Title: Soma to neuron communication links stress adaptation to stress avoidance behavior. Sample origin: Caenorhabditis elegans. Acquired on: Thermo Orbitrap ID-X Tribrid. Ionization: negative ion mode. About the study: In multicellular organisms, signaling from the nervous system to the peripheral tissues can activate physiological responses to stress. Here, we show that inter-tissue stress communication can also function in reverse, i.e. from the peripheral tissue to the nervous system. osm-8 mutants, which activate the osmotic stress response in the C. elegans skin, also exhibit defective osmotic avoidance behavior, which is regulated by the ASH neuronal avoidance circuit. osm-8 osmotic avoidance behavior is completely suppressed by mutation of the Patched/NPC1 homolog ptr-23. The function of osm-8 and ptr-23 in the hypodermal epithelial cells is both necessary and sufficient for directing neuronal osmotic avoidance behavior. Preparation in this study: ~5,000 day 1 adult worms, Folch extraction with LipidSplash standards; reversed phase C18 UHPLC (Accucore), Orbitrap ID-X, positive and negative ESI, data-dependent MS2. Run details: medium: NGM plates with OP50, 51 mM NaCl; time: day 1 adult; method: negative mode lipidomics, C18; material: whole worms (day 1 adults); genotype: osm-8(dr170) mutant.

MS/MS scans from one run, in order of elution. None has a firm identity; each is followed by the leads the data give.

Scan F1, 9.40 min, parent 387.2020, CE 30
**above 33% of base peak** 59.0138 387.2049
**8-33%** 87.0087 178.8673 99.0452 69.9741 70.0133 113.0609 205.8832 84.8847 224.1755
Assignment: The ion is C19H31O8-. This scan alone may not settle the call. Confidence 0.96. The spectrum may be mixed.
Assigned peaks: 59.0138 C2H3O2- | 87.0087 C3H3O3- | 99.0452 C5H7O2- | 113.0609 C6H9O2- | 387.2049 precursor

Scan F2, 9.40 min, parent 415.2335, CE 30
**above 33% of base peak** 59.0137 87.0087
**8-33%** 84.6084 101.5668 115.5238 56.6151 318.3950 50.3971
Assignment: Best ion formula, uncertain: C21H35O8-. Confidence 0.72. The spectrum may be mixed.
Assigned peaks: 59.0137 C2H3O2- | 87.0087 C3H3O3-

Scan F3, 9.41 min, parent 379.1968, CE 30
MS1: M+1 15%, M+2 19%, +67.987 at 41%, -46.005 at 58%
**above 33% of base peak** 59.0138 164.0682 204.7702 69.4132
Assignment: Best ion formula, uncertain: C17H31O9-. Confidence 0.85.
Assigned peaks: 59.0138 C2H3O2-

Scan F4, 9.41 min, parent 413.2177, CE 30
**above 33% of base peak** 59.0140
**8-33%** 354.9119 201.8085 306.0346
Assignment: Best ion formula, uncertain: C21H33O8-. This scan alone may not settle the call. Confidence 0.82. The spectrum may be mixed.
Assigned peaks: 59.0140 C2H3O2-

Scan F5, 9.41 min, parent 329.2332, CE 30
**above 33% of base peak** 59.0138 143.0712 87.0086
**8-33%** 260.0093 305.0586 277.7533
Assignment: Best ion formula, uncertain: C18H33O5-. Confidence 0.57. The spectrum may be mixed.
Assigned peaks: 59.0138 C2H3O2- | 87.0086 C3H3O3- | 143.0712 C7H11O3-

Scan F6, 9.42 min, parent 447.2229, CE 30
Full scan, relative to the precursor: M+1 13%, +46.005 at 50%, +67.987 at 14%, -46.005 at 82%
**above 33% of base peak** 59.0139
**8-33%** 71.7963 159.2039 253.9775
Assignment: Best ion formula, uncertain: C21H35O10-. Confidence 0.89.
Assigned peaks: 59.0139 C2H3O2-

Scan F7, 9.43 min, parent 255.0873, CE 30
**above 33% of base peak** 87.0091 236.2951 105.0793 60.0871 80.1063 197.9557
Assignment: Best ion formula, uncertain: C12H15O6-. This scan alone may not settle the call. The spectrum may be mixed.

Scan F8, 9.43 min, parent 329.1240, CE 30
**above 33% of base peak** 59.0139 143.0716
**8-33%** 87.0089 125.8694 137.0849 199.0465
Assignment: The ion is C15H21O8-. This scan alone may not settle the call. Confidence 0.95. The spectrum may be mixed.
Assigned peaks: 59.0139 C2H3O2- | 87.0089 C3H3O3- | 143.0716 C7H11O3- | 199.0465 C5H11O8-

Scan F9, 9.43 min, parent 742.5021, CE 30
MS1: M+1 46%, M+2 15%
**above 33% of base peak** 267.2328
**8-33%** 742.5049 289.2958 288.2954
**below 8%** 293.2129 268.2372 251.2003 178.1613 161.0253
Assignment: Best ion formula, uncertain: C40H73NO9P-.
Assigned peaks: 267.2328 C17H31O2- | 293.2129 C18H29O3- | 742.5049 precursor

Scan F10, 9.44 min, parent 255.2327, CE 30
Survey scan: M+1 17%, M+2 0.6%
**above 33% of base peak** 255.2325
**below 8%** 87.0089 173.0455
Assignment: Best ion formula, uncertain: C16H31O2-. This scan alone may not settle the call.

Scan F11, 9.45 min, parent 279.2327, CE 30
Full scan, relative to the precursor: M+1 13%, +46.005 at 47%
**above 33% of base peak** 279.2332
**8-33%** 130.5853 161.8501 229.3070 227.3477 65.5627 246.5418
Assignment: Best ion formula, uncertain: C18H31O2-. This scan alone may not settle the call.

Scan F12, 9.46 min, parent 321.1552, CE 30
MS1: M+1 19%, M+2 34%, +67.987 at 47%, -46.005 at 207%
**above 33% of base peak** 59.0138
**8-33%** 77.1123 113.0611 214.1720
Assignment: Best ion formula, uncertain: C14H25O8-. Confidence 0.86.
Assigned peaks: 59.0138 C2H3O2- | 113.0611 C6H9O2-

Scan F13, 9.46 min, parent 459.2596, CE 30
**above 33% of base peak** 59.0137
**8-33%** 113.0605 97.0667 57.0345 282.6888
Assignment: The ion is C23H39O9-. This scan alone may not settle the call. Confidence 0.91. The spectrum may be mixed.
Assigned peaks: 57.0345 C3H5O- | 59.0137 C2H3O2- | 97.0667 C6H9O- | 113.0605 C6H9O2-

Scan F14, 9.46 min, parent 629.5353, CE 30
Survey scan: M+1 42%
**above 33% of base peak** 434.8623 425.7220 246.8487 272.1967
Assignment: Likely inorganic or metal-containing ion. Confidence 0.65.

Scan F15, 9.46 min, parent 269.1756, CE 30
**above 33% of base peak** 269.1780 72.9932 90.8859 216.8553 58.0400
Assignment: Best ion formula, uncertain: C15H25O4-. The spectrum may be mixed.

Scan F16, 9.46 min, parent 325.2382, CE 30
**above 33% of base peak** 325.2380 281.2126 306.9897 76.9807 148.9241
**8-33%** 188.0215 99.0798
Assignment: The ion is C19H33O4-. This scan alone may not settle the call. The spectrum may be mixed.

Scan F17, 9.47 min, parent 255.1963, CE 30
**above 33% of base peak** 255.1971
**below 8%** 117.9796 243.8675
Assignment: Best ion formula, uncertain: C15H27O3-. This scan alone may not settle the call. The spectrum may be mixed.

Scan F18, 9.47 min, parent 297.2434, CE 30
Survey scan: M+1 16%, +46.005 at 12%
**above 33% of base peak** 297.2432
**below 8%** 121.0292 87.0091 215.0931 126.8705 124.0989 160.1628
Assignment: The ion is C18H33O3-. This scan alone may not settle the call.

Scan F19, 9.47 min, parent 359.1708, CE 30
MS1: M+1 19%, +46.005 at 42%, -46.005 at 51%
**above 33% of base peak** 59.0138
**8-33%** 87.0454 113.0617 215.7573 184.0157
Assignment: Best ion formula, uncertain: C17H27O8-. Confidence 0.85.
Assigned peaks: 59.0138 C2H3O2- | 87.0454 C4H7O2- | 113.0617 C6H9O2-

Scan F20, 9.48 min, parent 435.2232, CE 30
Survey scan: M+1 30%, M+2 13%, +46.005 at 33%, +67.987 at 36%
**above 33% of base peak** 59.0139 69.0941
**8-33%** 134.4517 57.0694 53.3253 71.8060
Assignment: Best ion formula, uncertain: C20H35O10-. This scan alone may not settle the call. Much of the strong signal is not assigned to this ion.

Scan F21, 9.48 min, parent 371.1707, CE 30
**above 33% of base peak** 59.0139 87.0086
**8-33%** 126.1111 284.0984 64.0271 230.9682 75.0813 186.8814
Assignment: Best ion formula, uncertain: C18H27O8-. Confidence 0.65. The spectrum may be mixed.
Assigned peaks: 59.0139 C2H3O2- | 75.0813 C4H11O- | 87.0086 C3H3O3-

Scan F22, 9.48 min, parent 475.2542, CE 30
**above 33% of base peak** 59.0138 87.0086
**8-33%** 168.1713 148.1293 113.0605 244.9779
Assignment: The ion is C23H39O10-. This scan alone may not settle the call. Confidence 0.94. The spectrum may be mixed.
Assigned peaks: 59.0138 C2H3O2- | 87.0086 C3H3O3- | 113.0605 C6H9O2-

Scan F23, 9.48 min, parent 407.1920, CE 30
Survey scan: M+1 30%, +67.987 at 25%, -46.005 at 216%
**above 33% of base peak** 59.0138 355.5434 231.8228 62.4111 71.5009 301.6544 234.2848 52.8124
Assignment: Best ion formula, uncertain: C18H31O10-. This ion alone may not settle the call. Much of the strong signal is not assigned to this ion.

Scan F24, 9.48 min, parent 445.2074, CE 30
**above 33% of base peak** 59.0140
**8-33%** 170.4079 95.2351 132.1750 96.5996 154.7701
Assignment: Best ion formula, uncertain: C21H33O10-. This scan alone may not settle the call. Much of the strong signal is not assigned to this ion. The spectrum may be mixed.

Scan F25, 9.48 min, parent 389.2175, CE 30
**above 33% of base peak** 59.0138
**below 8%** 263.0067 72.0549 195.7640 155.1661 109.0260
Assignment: Best ion formula, uncertain: C19H33O8-. Confidence 0.65. The spectrum may be mixed.
Assigned peaks: 59.0138 C2H3O2-
